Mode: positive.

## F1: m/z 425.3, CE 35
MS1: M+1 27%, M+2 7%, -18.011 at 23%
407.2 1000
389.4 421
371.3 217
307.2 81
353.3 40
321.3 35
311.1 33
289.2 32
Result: Best ion formula, uncertain: C24H41O6+. This spectrum alone may not be enough to confirm it. Observed at 89.4 min.

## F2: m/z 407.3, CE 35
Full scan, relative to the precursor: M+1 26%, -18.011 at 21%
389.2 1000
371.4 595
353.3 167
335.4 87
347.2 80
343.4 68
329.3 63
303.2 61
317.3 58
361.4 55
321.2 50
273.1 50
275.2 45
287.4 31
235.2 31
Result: Best ion formula, uncertain: C24H39O5+. This spectrum alone may not be enough to confirm it. Observed at 89.5 min.

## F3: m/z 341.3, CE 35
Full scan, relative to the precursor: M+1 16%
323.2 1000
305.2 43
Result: Best ion formula, uncertain: C23H33O2+. This spectrum alone may not be enough to confirm it. Observed at 89.6 min.

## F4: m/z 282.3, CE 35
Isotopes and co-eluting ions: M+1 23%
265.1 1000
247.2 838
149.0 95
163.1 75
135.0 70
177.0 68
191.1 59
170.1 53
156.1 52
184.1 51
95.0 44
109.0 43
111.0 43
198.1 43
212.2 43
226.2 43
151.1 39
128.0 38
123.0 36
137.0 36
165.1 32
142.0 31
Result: Best ion formula, uncertain: C18H36NO+. This spectrum alone may not be enough to confirm it. Observed at 89.7 min.

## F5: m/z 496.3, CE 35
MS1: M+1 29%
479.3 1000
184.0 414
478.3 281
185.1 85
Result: Best ion formula, uncertain: C24H51NO7P+. This spectrum alone may not be enough to confirm it. Observed at 89.7 min.

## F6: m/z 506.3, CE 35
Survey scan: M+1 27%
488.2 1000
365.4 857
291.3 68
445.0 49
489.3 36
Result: Best ion formula, uncertain: C25H49NO7P+. This spectrum alone may not be enough to confirm it. Observed at 89.8 min.

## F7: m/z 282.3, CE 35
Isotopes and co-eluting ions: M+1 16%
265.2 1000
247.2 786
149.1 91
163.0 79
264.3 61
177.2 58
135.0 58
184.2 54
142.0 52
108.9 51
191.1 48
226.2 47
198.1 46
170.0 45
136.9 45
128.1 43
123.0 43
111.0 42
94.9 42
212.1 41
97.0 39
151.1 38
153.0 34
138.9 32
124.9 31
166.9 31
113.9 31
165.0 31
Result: Best ion formula, uncertain: C18H36NO+. This spectrum alone may not be enough to confirm it. Observed at 89.8 min.

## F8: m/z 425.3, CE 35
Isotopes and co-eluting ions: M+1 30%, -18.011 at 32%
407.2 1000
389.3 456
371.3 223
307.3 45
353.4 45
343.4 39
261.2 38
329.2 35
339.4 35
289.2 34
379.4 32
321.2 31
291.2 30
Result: Best ion formula, uncertain: C24H41O6+. This spectrum alone may not be enough to confirm it. Observed at 89.9 min.

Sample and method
The study covers: Daucus carota, Capsicum annuum, Malus pumila, Brassica oleracea var. italica
MS platform: LTQ-FT (Thermo Fisher Scientific)
Run details: organism: Daucus carota; tissue: root; isolate: KDRI2022_SE62_KP003
Project: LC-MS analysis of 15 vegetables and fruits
